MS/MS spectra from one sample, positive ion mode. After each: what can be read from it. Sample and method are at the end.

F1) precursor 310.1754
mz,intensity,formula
98.060,8,C5H8NO+
112.037,2,
116.070,9,C5H10NO2+
120.080,3,
126.054,13,
134.028,1,
136.078,3,
139.088,2,
145.101,1,
146.114,2,
147.045,1,
152.117,1,
165.052,1,
169.131,3,
194.064,2,
195.112,9,C10H15N2O2+
196.115,2,
197.140,2,
212.778,1,
213.076,2,
213.123,82,C10H17N2O3+ (loss of C5H7NO)
214.126,9,
263.076,2,
268.043,2,
283.960,2,
288.923,2,
289.011,2,
310.177,100,precursor
Annotation: C15H24N3O4+; most likely C15H23N3O4 as [M+H]+. No structure assigned. This scan alone may not settle the call. RT 0.6 min.
Candidates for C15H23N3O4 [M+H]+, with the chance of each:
- Pro-Pro-Pro, O=C(O)C1CCCN1C(=O)C1CCCN1C(=O)C1CCCN1, p=0.16
- none of these, p=0.84

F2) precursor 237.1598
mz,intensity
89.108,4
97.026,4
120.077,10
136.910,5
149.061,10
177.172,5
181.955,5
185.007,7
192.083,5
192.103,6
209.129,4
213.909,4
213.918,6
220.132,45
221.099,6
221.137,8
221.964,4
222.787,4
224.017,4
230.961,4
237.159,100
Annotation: Tentative composition C13H21N2O2+. RT 0.6 min.

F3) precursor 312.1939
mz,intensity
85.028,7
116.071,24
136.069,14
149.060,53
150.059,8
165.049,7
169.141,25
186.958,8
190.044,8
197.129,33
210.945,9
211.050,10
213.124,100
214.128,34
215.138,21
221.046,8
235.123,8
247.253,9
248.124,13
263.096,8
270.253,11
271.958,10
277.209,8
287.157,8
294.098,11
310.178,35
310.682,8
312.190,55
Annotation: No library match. No confident formula. Small ions: 116.071 C5H10NO2+. RT 0.7 min.

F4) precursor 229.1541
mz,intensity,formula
81.073,7,
83.085,8,C6H11+
86.096,31,C5H12N+
116.071,100,C5H10NO2+
116.109,12,
117.073,15,
147.080,8,C10H11O+ (loss of CH10N2O2)
158.983,8,
159.976,6,
162.002,7,
163.940,12,
165.072,8,
181.936,6,
183.072,12,
204.971,5,
229.155,91,precursor
Annotation: C11H21N2O3+; most likely C11H20N2O3 as [M+H]+. No structure assigned. Likely class: Carboxylic acids and derivatives. This scan alone may not settle the call. RT 0.9 min.

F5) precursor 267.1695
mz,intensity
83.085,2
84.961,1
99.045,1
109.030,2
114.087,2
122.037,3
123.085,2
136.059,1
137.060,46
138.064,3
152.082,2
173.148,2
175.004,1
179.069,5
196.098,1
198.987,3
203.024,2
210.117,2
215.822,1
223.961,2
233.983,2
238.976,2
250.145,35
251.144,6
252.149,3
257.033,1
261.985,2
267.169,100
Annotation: Ion formula C14H23N2O3+; adduct and structure open. This scan alone may not settle the call. RT 0.9 min.

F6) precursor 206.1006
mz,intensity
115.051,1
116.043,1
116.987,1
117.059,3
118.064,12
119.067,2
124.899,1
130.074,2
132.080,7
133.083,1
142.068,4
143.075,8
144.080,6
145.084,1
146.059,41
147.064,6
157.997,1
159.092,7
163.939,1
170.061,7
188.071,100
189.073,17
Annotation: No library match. No confident formula. Small ions: 144.080 C10H10N+, 132.080 C9H10N+. RT 0.9 min.

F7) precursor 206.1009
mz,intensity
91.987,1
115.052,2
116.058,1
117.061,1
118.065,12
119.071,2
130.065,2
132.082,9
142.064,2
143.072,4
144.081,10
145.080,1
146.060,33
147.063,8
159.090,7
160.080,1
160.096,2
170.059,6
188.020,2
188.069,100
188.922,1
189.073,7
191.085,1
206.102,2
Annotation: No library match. No confident formula. Small ions: 144.081 C10H10N+, 118.065 C8H8N+. RT 0.9 min.

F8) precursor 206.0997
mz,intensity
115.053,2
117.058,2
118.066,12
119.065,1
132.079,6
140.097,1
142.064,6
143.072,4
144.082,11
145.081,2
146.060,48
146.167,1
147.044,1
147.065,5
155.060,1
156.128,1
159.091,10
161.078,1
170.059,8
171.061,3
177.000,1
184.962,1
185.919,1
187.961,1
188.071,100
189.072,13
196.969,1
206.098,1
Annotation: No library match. No confident formula. Small ions: 118.066 C8H8N+. RT 0.9 min.

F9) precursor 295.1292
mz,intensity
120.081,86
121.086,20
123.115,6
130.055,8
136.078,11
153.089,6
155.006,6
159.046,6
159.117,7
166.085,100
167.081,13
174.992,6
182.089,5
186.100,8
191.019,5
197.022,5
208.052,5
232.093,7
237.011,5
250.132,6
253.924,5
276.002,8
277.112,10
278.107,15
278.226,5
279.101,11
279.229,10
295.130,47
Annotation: Ion formula C14H19N2O5+; adduct and structure open. RT 1.5 min.

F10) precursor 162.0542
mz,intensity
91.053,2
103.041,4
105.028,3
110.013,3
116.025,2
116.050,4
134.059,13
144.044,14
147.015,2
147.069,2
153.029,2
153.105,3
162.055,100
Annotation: Ion formula C9H8NO2+; adduct and structure open. This scan alone may not settle the call. RT 1.5 min.

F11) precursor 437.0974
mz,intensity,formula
99.987,4,
162.056,4,
189.031,4,
192.027,4,C7H7NNaO4+
207.018,5,
208.064,9,
230.041,100,
231.042,12,
238.047,11,C12H9NNaO3+
256.022,8,C11H7NNaO5+
259.084,4,
261.107,5,
262.997,5,
282.036,11,C13H9NNaO5+
295.992,4,
305.044,4,
316.027,3,
321.199,5,
337.099,3,
347.969,6,
376.932,4,
384.081,4,
385.960,5,
393.072,5,
395.212,5,
411.350,4,
420.138,10,
435.310,3,
Annotation: Tentative composition C20H18N2NaO8+. This scan alone may not settle the call. RT 1.5 min.

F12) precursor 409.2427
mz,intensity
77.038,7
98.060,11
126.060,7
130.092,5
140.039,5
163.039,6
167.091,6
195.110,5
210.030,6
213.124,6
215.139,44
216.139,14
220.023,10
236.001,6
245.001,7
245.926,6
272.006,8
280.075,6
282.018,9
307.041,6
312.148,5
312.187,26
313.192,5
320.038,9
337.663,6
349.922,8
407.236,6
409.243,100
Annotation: Tentative composition C20H33N4O5+. This scan alone may not settle the call. RT 1.6 min.

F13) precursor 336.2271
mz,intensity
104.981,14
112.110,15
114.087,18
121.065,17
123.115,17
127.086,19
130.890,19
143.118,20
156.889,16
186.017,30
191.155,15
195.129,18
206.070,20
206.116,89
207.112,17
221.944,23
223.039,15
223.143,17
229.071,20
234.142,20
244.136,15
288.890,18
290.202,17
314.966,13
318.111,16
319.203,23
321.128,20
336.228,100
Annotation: Tentative composition C18H30N3O3+. This scan alone may not settle the call. RT 2.0 min.

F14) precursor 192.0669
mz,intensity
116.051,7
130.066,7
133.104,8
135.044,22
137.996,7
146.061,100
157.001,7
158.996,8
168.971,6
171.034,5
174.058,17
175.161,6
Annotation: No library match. No confident formula. Mass differences fit CH2O2 to 146.061. Small ions: 130.066 C9H8N+. RT 2.1 min.

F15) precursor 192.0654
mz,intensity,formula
98.987,1,
99.045,1,
105.069,2,
128.051,6,
132.047,4,
132.890,1,
133.104,1,
135.044,2,
139.986,2,
146.009,2,
146.060,100,C9H8NO+ (loss of CH2O2)
147.063,14,
147.944,1,
148.995,2,
158.076,1,
162.064,2,
167.978,3,
173.033,3,
174.020,2,
174.053,46,
192.065,27,precursor
Annotation: Tentatively (2-oxo-2,3-dihydro-1H-indol-3-yl)acetic acid, O=C(O)CC1C(O)=Nc2ccccc21 (C10H9NO3, [M+H]+). This scan alone may not settle the call. RT 2.1 min.
Candidates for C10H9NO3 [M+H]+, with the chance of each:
- (2-oxo-2,3-dihydro-1H-indol-3-yl)acetic acid, O=C(O)CC1C(O)=Nc2ccccc21, p=0.57
- 5-hydroxyindole-3-acetic acid, O=C(O)Cc1c[nH]c2ccc(O)cc12, p=0.04
- none of these, p=0.39

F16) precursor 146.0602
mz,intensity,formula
117.049,3,
121.962,2,
122.020,6,
128.049,25,C9H6N+ (loss of H2O)
129.029,4,
129.054,8,
143.030,5,
146.061,100,precursor
Annotation: Ion formula C9H8NO+; adduct and structure open. This scan alone may not settle the call. RT 2.2 min.

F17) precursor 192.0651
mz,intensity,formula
118.064,2,
128.050,11,C9H6N+ (loss of CH2O2 + H2O)
129.053,1,
132.043,2,
146.059,100,C9H8NO+ (loss of CH2O2)
147.062,9,
174.055,25,C10H8NO2+ (loss of H2O)
175.049,1,
192.065,16,precursor
Annotation: Likely (2-oxo-2,3-dihydro-1H-indol-3-yl)acetic acid, O=C(O)CC1C(O)=Nc2ccccc21 (C10H9NO3, [M+H]+). Likely class: Indoles and derivatives. RT 2.2 min.
Candidates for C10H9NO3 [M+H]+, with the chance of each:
- (2-oxo-2,3-dihydro-1H-indol-3-yl)acetic acid, O=C(O)CC1C(O)=Nc2ccccc21, p=0.78
- 4-hydroxy-1,2-dihydroquinoline-2-carboxylic acid, O=C(O)C1C=C(O)c2ccccc2N1, p=0.03
- none of these, p=0.19

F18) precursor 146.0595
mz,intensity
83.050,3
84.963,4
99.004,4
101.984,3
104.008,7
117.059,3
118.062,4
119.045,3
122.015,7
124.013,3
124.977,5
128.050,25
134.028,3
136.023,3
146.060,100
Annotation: Ion formula C9H8NO+; adduct and structure open. This scan alone may not settle the call. RT 2.2 min.

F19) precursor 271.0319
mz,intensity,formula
80.052,2,
92.049,14,C6H6N+ (piece *c1ccc(N)cc1)
93.053,3,
108.044,18,C6H6NO+
109.102,2,
110.061,3,
116.026,5,
119.083,3,
120.057,2,
133.103,2,
135.081,2,
145.100,2,
156.011,100,C6H6NO2S+ (piece *S(=O)(=O)c1ccc(N)cc1)
157.011,8,
158.006,3,
164.980,2,
191.146,3,
230.137,2,
231.034,2,
234.047,2,
234.153,4,
238.042,2,
240.053,4,
251.158,3,
258.978,2,
266.031,13,
269.173,6,
271.030,44,precursor
Annotation: Likely sulfamethizole, Cc1nnc(NS(=O)(=O)c2ccc(N)cc2)s1 (C9H10N4O2S2, [M+H]+). Likely class: Benzene and substituted derivatives. RT 2.2 min.
Candidates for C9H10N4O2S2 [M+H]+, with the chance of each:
- sulfamethizole, Cc1nnc(NS(=O)(=O)c2ccc(N)cc2)s1, p=0.90
- none of these, p=0.10

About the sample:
Organism: Homo sapiens
MS platform: impact
Preparation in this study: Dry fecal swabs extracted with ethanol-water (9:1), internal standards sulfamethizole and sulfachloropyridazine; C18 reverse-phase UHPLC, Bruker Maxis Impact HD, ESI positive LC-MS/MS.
Clinical group: healthy
Material: feces
Method: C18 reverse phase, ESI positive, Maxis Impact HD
Time: day 24
Extract: ethanol-water (9:1)
Dataset: Malawi Legume Study
